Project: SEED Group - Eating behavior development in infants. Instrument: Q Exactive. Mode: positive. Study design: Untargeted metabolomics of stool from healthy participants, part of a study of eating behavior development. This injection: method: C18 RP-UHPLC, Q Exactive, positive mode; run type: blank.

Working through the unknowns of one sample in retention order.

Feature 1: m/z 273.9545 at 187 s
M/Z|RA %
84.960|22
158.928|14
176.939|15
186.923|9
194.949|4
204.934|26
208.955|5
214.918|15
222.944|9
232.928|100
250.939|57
Likely inorganic or metal-containing ion.

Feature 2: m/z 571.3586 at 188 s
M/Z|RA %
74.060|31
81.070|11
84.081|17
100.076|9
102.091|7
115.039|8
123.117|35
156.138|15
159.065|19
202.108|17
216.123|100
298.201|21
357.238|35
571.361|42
Fragments with one fitting formula: 156.138 C9H18NO+, 123.117 C9H15+, 115.039 C5H7O3+, 100.076 C5H10NO+, 84.081 C5H10N+, 81.070 C6H9+, 74.060 C3H8NO+. Candidate ion formulas, none certain: C29H51N2O9+ 0.44.

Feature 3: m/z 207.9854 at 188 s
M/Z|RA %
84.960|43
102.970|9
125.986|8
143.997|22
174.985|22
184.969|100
Likely inorganic or metal-containing ion.

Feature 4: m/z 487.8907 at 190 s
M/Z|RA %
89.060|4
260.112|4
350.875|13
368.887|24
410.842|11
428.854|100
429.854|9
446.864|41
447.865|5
Likely inorganic or metal-containing ion.

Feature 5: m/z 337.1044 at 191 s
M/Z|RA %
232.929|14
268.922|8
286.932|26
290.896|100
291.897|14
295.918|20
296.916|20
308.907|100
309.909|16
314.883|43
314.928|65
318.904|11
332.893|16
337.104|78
Ion formula C18H18NaO5+; adduct and structure open. This ion alone may not settle the call. Much of the strong signal is not assigned to this ion.

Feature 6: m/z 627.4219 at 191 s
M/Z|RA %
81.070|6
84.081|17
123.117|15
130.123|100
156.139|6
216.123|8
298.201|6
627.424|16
Tentative composition C33H59N2O9+.
Peak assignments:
81.070: C6H9+
84.081: C5H10N+
123.117: C9H15+
130.123: C7H16NO+
156.139: C9H18NO+
216.123: C10H18NO4+
298.201: C16H28NO4+
627.424: C33H59N2O9+ (precursor)

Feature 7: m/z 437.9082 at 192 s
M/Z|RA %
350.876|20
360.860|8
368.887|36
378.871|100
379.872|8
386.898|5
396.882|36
Likely inorganic or metal-containing ion.

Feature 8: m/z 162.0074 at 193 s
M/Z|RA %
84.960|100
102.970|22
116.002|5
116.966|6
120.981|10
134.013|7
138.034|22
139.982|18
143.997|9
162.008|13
Likely metal adduct ion.

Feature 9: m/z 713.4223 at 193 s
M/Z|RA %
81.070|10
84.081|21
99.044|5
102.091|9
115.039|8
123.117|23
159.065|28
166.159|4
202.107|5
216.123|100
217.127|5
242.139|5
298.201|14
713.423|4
Tentative composition C36H61N2O12+.
Peak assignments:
81.070: C6H9+
84.081: C5H10N+
99.044: C5H7O2+
102.091: C5H12NO+
115.039: C5H7O3+
123.117: C9H15+
159.065: C7H11O4+
166.159: C11H20N+
202.107: C9H16NO4+
216.123: C10H18NO4+
242.139: C12H20NO4+
298.201: C16H28NO4+
713.423: C36H61N2O12+ (precursor)

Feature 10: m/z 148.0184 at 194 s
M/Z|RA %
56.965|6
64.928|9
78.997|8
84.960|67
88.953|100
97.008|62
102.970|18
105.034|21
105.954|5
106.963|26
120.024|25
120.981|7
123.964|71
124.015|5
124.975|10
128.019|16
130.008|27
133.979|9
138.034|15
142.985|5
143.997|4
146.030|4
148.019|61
Precursor loses H2O to 130.008, CO to 120.024.

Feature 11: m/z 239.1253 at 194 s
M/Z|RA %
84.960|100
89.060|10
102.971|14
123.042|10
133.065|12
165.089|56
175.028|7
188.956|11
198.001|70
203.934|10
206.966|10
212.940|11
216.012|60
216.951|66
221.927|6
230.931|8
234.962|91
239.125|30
Tentative composition C11H20NaO4+. A better scan would help confirm this. Much of the strong signal is not assigned to this ion.

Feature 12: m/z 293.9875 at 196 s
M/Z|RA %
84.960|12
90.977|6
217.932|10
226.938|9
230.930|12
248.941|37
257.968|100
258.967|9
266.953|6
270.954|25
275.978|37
Likely inorganic or metal-containing ion.

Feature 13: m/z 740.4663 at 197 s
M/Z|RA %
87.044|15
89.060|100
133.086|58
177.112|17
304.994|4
Likely HO-PEG16-OH, OCCOCCOCCOCCOCCOCCOCCOCCOCCOCCOCCOCCOCCOCCOCCOCCO (C32H66O17, [M+NH4]+). Likely class: Organooxygen compounds.
Candidates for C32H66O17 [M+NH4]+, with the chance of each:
HO-PEG16-OH, OCCOCCOCCOCCOCCOCCOCCOCCOCCOCCOCCOCCOCCOCCOCCOCCO, p=0.83
none of these, p=0.17
Peak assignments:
87.044: C4H7O2+
89.060: C4H9O2+ (*CCOCCO)
133.086: C6H13O3+ (*CCOCCOCCO)
177.112: C8H17O4+ (*CCOCCOCCOCCO)

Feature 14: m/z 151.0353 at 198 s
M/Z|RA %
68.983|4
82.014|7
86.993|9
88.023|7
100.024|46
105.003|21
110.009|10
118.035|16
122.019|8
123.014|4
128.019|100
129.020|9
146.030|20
Probably not a sample metabolite as such: magnesium adduct ion, MgC5H7N2O2+.

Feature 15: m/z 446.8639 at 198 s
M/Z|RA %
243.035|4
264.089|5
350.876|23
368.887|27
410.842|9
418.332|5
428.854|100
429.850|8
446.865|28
Likely inorganic or metal-containing ion.

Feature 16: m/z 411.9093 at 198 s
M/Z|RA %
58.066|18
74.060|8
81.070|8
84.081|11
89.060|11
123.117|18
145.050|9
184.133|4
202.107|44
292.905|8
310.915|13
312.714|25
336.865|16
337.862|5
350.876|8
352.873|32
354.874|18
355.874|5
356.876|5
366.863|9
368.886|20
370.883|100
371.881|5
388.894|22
Likely inorganic or metal-containing ion.
